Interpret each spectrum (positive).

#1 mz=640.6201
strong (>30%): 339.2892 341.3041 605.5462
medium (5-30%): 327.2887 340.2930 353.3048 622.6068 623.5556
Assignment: The ion is C40H82NO4+. Observed at 8.3 min.

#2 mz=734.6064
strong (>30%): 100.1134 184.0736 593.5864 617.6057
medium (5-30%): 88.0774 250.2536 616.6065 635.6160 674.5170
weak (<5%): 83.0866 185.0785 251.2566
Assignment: Ion formula probably C41H85NO7P+. Likely class: Glycerophospholipids. Estimated probability 0.81. Observed at 8.3 min.
Annotated peaks: 593.5864 C39H77O3+; 250.2536 C17H32N+; 184.0736 C5H15NO4P+; 83.0866 C6H11+

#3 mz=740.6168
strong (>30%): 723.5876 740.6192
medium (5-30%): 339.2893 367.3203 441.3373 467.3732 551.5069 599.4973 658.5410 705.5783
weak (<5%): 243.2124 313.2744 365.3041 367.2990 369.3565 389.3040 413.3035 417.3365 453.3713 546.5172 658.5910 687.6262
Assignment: The ion is C47H82NO5+. Likely class: Glycerolipids. Estimated probability 0.98. Observed at 8.3 min.
Annotated peaks: 740.6192 precursor; 705.5783 C47H77O4+ loss of H2O + NH3; 658.5910 C46H76NO+ loss of CH6O4; 658.5410 C41H72NO5+ loss of C6H10; 467.3732 C28H51O5+; 453.3713 C31H49O2+; 441.3373 C29H45O3+; 417.3365 C27H45O3+; 413.3035 C27H41O3+; 389.3040 C25H41O3+; 367.3203 C23H43O3+; 367.2990 C26H39O+; 365.3041 C23H41O3+; 339.2893 C21H39O3+; 313.2744 C19H37O3+; 243.2124 C18H27+

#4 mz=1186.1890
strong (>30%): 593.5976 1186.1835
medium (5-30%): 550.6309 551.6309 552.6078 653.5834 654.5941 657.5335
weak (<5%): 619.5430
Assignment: The ion is C76H153N4O4+. This ion alone may not settle the call. Much of the strong signal is not assigned to this ion. Observed at 8.3 min.

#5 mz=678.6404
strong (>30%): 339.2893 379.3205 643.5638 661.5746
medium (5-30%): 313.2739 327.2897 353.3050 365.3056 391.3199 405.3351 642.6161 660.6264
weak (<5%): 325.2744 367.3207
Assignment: Ion formula probably C43H84NO4+. Observed at 8.5 min.

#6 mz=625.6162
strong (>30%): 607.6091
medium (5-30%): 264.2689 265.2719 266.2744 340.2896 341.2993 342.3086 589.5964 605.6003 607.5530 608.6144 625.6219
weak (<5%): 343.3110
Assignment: Mass differences fit H2O to 607.6091, 2 H2O to 589.5964. Observed at 8.5 min.

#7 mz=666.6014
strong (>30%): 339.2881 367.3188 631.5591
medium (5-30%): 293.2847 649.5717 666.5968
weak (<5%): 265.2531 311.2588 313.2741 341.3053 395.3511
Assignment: The ion is C41H80NO5+. Likely class: Glycerolipids. Estimated probability 1.00. Observed at 8.5 min.
Annotated peaks: 666.5968 precursor; 395.3511 C25H47O3+; 367.3188 C23H43O3+; 341.3053 C21H41O3+; 339.2881 C21H39O3+; 313.2741 C19H37O3+; 311.2588 C19H35O3+; 293.2847 C20H37O+; 265.2531 C18H33O+

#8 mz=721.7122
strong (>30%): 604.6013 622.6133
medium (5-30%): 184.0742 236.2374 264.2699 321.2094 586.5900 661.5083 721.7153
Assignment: Formula candidates: C46H93N2O3+, score 0.09. Observed at 8.6 min.

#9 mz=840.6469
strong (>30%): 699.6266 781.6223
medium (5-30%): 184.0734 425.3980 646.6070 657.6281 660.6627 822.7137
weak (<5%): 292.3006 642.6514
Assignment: Ion formula probably C48H91NO8P+. Estimated probability 0.65. Observed at 8.7 min.
Annotated peaks: 699.6266 C46H83O4+; 660.6627 C44H86NO2+; 642.6514 C44H84NO+; 425.3980 C27H53O3+; 292.3006 C20H38N+; 184.0734 C5H15NO4P+

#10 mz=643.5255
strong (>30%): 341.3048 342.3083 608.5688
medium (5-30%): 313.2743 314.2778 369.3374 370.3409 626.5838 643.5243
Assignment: Ion formula probably C39H72NaO5+. This ion alone may not settle the call. Much of the strong signal is not assigned to this ion. Observed at 8.8 min.

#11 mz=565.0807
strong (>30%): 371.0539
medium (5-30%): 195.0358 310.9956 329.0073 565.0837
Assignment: Formula candidates: C27H22N2O8PS+, score 0.11. Observed at 9.0 min.

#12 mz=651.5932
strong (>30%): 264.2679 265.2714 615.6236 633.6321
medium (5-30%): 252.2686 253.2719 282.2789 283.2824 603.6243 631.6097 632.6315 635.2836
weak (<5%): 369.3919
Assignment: Ion formula probably C41H79O5+. This ion alone may not settle the call. Much of the strong signal is not assigned to this ion. Observed at 9.0 min.

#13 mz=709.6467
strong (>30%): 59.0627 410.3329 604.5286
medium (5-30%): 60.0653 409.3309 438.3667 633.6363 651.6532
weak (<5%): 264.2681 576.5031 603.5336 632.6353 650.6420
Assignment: Ion formula probably C43H85N2O5+. This ion alone may not settle the call. Observed at 9.0 min.

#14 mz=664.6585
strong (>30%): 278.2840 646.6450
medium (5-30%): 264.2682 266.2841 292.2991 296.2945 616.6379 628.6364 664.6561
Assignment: The ion is C43H86NO3+. Likely class: Sphingolipids. Estimated probability 1.00. Observed at 9.1 min.
Annotated peaks: 664.6561 precursor; 628.6364 C43H82NO+ loss of 2 H2O; 616.6379 C42H82NO+ loss of CH4O2; 296.2945 C19H38NO+; 292.2991 C20H38N+; 278.2840 C19H36N+; 266.2841 C18H36N+; 264.2682 C18H34N+

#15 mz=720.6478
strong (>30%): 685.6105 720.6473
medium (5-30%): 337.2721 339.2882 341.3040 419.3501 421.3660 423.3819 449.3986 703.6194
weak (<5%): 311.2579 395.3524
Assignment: Ion formula probably C45H86NO5+. Observed at 9.1 min.
Annotated peaks: 720.6473 precursor; 685.6105 C45H81O4+ loss of H2O + NH3; 449.3986 C29H53O3+; 423.3819 C27H51O3+; 421.3660 C27H49O3+; 419.3501 C27H47O3+; 395.3524 C25H47O3+; 341.3040 C21H41O3+; 339.2882 C21H39O3+; 337.2721 C21H37O3+; 311.2579 C19H35O3+

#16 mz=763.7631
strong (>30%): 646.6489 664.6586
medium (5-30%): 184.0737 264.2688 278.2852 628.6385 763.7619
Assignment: C49H99N2O3+; most likely C49H95NO3 as [M+NH4]+. No structure assigned. Estimated probability 0.75. Observed at 9.1 min.
Annotated peaks: 763.7619 precursor; 664.6586 C43H86NO3+ loss of C6H13N; 646.6489 C43H84NO2+; 278.2852 C19H36N+; 264.2688 C18H34N+

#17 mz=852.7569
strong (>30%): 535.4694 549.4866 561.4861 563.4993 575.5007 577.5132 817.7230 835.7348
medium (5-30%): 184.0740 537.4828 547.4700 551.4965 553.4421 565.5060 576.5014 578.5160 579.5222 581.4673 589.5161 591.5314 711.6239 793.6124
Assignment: Ion formula probably C52H102NO7+. A better scan would help confirm this. Observed at 9.2 min.

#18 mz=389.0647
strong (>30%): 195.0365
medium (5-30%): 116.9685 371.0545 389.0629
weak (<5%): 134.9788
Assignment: Possibly a dimer of the ion at 195.0365. Mass differences fit H2O to 371.0545. Observed at 9.2 min.

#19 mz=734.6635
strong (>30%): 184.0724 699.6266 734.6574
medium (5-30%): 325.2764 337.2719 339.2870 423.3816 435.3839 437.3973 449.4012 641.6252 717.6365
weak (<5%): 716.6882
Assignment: Mass differences fit NH3 to 717.6365, H2O + NH3 to 699.6266. Observed at 9.3 min.

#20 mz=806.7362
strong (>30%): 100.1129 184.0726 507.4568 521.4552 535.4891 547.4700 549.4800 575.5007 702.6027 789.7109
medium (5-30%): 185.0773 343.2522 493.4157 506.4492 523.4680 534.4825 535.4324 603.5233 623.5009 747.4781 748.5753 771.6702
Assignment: Mass differences fit NH3 to 789.7109. Small ions: 100.1129 C6H14N+. Observed at 9.3 min.

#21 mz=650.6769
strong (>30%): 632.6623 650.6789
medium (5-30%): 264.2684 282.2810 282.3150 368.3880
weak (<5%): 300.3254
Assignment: C43H88NO2+; most likely C43H87NO2 as [M+H]+. No structure assigned. Likely class: Sphingolipids. Estimated probability 0.93. Observed at 9.5 min.
Structure candidates for C43H87NO2 [M+H]+, most likely first: CCCCCCCCCCCCCCCCCCCCCCCC(=O)NC(CC)C(O)CCCCCCCCCCCCCCC (in silico) (0.08); CCCCCCCCCCCCCCCCCCCCCCCC(=O)NC(C)C(O)CCCCCCCCCCCCCCCC (in silico) (0.07); something else (0.85)
Annotated peaks: 650.6789 precursor; 368.3880 C24H50NO+; 300.3254 C19H42NO+; 282.3150 C19H40N+; 282.2810 C18H36NO+; 264.2684 C18H34N+

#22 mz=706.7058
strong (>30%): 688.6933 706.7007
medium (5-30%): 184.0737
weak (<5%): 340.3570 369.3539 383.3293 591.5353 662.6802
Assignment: Formula candidates: C46H92NO3+, score 0.96. If right, neutral C46H91NO3, [M+H]+. If C46H92NO3+: main product ions: 688.6933 C46H90NO2+, 662.6802 C44H88NO2+, 369.3539 C27H45+, 340.3570 C22H46NO+. Observed at 9.5 min.

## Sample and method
Source: Homo sapiens
Strain: HepG2
Method: positive mode QTOF
Material: cultured liver cells
Title: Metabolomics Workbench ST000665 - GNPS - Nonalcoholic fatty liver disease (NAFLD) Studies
